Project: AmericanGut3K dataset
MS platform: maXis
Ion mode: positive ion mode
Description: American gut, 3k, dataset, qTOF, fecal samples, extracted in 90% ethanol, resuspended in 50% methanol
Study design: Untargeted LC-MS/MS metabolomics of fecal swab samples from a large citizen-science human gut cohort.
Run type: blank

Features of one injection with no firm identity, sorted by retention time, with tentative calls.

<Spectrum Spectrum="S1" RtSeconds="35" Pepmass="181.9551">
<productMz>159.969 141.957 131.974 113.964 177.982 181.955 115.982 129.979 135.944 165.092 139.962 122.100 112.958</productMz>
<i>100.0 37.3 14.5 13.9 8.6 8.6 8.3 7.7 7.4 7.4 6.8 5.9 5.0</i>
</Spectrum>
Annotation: Likely inorganic or metal-containing ion.

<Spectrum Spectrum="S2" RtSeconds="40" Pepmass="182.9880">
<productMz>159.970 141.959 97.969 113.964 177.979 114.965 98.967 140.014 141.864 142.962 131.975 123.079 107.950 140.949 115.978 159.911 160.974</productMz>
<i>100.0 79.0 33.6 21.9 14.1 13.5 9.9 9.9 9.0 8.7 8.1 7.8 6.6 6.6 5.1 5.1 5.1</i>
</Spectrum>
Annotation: Likely inorganic or metal-containing ion.

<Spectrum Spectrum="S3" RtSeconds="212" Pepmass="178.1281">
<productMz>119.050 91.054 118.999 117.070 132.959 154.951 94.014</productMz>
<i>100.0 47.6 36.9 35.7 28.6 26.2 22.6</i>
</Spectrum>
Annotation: No confident formula. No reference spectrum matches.

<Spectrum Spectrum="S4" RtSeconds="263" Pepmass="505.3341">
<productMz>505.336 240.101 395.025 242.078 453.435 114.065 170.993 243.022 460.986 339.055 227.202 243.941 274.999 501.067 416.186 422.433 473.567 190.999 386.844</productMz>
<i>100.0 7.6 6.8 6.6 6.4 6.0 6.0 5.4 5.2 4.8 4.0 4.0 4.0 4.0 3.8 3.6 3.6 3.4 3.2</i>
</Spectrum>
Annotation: Tentative composition C26H49O9+. A better scan would help confirm this.

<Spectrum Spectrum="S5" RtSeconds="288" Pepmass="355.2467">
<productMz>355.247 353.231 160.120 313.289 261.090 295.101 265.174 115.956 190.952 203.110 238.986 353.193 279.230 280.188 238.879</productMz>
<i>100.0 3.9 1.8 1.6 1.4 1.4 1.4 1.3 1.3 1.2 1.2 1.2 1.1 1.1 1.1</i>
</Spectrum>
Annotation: Tentative composition C18H36NaO5+. Another ion of the same compound would help confirm this.

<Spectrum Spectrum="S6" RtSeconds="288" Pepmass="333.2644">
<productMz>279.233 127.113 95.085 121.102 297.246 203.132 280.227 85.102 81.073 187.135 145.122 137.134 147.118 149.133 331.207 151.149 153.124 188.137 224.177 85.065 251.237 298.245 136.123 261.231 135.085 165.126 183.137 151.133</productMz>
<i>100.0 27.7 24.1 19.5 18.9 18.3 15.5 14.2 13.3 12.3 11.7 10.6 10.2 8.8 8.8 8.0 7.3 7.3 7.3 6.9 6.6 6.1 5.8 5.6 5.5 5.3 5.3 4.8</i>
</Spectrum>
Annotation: Tentative composition C18H37O5+.

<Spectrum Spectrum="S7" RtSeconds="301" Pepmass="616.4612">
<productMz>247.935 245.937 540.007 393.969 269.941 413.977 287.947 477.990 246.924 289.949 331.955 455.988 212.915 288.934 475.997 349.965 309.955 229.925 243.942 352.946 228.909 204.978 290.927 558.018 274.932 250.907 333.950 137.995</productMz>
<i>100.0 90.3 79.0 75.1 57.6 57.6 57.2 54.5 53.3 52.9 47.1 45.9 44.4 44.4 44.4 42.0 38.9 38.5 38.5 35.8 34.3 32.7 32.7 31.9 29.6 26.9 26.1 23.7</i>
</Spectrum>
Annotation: Tentative composition C30H66NO11+. A better scan would help confirm this. Some main peaks are unassigned, so the spectrum may be mixed.

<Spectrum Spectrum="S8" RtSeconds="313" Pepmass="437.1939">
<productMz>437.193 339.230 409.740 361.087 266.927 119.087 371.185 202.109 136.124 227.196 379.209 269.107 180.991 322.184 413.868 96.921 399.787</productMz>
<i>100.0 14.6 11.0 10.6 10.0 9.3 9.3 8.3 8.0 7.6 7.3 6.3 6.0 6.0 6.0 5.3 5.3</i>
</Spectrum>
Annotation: Tentative composition C24H30NaO6+. A better scan would help confirm this.

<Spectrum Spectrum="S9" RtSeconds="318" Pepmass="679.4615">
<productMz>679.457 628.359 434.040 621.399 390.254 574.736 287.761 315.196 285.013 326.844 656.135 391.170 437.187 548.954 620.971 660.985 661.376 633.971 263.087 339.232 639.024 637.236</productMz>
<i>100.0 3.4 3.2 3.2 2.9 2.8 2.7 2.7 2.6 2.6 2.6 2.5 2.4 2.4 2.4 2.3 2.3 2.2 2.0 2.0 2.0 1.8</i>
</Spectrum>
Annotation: Tentative composition C33H68NaO12+. Another ion of the same compound would help confirm this.

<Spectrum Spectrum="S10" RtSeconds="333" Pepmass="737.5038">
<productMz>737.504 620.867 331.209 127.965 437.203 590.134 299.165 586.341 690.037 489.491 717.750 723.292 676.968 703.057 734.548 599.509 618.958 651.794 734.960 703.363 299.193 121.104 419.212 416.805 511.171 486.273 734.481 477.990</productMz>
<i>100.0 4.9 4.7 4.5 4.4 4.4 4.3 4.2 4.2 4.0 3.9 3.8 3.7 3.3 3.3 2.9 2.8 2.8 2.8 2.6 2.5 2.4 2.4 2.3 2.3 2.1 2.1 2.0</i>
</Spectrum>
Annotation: The ion is C36H74NaO13+. Another ion of the same compound would help confirm this.

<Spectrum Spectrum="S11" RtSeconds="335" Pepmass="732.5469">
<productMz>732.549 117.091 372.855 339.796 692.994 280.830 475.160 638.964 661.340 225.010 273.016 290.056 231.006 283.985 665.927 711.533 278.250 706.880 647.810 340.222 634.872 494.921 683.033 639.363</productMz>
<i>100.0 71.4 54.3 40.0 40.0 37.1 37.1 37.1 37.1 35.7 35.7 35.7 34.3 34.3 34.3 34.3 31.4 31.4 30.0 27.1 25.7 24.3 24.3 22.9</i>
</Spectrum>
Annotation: Tentative composition C36H78NO13+. A better scan would help confirm this. Some main peaks are unassigned, so the spectrum may be mixed.

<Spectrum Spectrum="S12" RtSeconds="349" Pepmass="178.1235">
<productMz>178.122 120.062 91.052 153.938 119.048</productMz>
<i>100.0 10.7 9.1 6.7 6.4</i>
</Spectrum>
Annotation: The ion is C11H16NO+. A better scan would help confirm this.

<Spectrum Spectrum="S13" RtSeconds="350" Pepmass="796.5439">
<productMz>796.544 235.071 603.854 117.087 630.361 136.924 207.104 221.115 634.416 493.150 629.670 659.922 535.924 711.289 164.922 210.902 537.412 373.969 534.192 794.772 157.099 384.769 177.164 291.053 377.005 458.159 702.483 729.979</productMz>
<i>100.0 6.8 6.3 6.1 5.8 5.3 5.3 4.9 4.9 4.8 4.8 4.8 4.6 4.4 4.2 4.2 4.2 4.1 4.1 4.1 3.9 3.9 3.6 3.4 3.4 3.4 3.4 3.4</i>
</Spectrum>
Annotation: Tentative composition C42H80NNaO9P+. Another ion of the same compound would help confirm this.

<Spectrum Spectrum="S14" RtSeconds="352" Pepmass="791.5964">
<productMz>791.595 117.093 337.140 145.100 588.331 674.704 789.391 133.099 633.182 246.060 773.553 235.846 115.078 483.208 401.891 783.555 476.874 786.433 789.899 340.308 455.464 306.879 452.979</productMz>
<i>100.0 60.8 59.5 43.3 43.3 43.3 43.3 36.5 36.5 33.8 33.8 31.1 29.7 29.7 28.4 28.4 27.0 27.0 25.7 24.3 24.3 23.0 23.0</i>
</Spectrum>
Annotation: Tentative composition C42H84N2O9P+. A better scan would help confirm this.

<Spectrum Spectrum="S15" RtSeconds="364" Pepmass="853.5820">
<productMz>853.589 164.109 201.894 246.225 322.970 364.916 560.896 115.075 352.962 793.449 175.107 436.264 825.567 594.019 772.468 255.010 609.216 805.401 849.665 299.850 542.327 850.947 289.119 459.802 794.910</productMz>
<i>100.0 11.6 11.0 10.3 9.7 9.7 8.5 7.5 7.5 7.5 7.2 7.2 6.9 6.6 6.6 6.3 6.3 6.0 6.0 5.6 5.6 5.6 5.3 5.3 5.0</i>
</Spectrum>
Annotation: Tentative composition C42H86NaO15+. Another ion of the same compound would help confirm this.

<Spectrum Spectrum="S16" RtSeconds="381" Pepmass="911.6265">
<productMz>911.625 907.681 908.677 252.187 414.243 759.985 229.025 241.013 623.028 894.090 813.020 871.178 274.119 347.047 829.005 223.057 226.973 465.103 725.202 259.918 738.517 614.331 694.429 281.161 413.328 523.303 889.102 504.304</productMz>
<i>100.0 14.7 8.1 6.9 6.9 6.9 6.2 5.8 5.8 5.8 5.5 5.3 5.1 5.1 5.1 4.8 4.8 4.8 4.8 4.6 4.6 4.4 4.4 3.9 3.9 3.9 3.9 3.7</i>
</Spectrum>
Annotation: Tentative composition C45H92NaO16+. Another ion of the same compound would help confirm this.

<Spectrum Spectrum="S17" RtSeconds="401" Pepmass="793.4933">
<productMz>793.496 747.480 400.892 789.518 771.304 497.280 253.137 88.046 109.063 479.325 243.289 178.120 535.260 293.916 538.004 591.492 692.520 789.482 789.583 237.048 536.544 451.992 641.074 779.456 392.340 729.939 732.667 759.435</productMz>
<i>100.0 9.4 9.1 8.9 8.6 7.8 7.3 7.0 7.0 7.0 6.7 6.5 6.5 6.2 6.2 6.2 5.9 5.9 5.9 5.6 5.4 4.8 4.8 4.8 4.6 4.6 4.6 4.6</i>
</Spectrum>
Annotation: The ion is C38H74NaO15+. Another ion of the same compound would help confirm this.

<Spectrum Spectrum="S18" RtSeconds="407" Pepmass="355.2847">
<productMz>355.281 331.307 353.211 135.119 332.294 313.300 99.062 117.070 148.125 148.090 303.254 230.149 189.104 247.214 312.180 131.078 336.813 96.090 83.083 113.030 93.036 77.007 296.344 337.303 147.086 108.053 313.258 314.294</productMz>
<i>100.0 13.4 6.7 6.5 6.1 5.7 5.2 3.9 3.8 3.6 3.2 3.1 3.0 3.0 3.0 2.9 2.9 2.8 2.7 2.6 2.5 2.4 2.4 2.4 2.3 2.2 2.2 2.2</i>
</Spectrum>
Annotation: The ion is C21H39O4+. A better scan would help confirm this.

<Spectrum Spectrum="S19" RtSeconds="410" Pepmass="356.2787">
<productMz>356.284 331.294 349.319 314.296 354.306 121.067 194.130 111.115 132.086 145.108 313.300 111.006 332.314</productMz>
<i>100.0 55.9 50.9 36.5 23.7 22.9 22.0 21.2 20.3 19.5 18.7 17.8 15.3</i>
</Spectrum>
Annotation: Tentative composition C20H38NO4+. This spectrum alone may not be enough to confirm it.
